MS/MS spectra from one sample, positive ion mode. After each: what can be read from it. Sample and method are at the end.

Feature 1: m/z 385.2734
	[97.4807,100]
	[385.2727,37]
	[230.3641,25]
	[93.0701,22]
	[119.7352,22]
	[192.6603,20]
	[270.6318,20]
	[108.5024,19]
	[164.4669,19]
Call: The ion is C25H37O3+. This scan alone may not settle the call. Some main peaks are unassigned, so the spectrum may be mixed. Elutes at 5.6 min. Energy setting: 25.

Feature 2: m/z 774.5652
	[184.0735,100] "C5H15NO4P+"
	[86.0970,4] "C5H12N+"
	[756.5514,3]
	[428.0467,3]
	[192.8374,3]
	[733.0319,3]
	[521.6185,3]
	[593.3007,2]
	[170.1785,2]
	[306.7510,2]
Call: Probably PC 34:2;O, C42H80NO9P, as [M+H]+. Elutes at 5.6 min. Energy setting: 25.

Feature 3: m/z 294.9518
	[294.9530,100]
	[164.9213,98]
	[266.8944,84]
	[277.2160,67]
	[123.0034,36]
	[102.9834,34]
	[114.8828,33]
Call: Reads as inorganic or metal-containing ion. This scan alone may not settle the call. The spectrum may be mixed. Elutes at 5.6 min. Energy setting: 25.

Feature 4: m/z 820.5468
	[637.4818,100]
	[184.0735,42]
	[761.4666,38]
	[820.5350,18]
	[86.0972,17] "C5H12N+"
	[293.7533,10]
Call: Probably PC 36:4;O, C44H80NO9P, as [M+Na]+. This ion alone may not settle the call. Elutes at 5.6 min. Energy setting: 25.

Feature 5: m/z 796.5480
	[184.0733,100]
	[613.4786,73] "C39H66O3P+"
	[580.6306,35]
	[580.7240,35]
	[146.9814,23] "C3HNO6+•"
	[267.2953,21]
	[389.0528,19]
Call: Tentative composition C42H80NNaO9P+. This ion alone may not settle the call. Elutes at 5.7 min. Energy setting: 25.

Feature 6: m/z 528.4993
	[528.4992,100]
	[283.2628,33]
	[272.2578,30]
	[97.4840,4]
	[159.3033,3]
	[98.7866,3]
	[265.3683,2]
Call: Tentative composition C32H66NO4+. This scan alone may not settle the call. Elutes at 5.7 min. Energy setting: 25.

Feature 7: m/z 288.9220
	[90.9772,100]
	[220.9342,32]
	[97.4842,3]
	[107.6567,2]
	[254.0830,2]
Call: Reads as inorganic or metal-containing ion. This scan alone may not settle the call. Elutes at 5.7 min. Energy setting: 25.

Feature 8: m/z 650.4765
	[184.0735,100] "C5H15NO4P+"
	[421.9387,5]
	[178.9936,5]
	[195.9927,4]
Call: Probably PC 26:0, C34H68NO8P, as [M+H]+. Elutes at 5.7 min. Energy setting: 25.

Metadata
Species: Homo sapiens
Acquired on: Thermo Q Exactive Orbitrap
Extract: methanol-chloroform lipid extraction
Strain: RCC4
Medium: DMEM with 10% fetal bovine serum
Method: positive ion mode
Genotype: STBD1 knockdown (shSTBD1)
Material: renal cancer cells
Dataset: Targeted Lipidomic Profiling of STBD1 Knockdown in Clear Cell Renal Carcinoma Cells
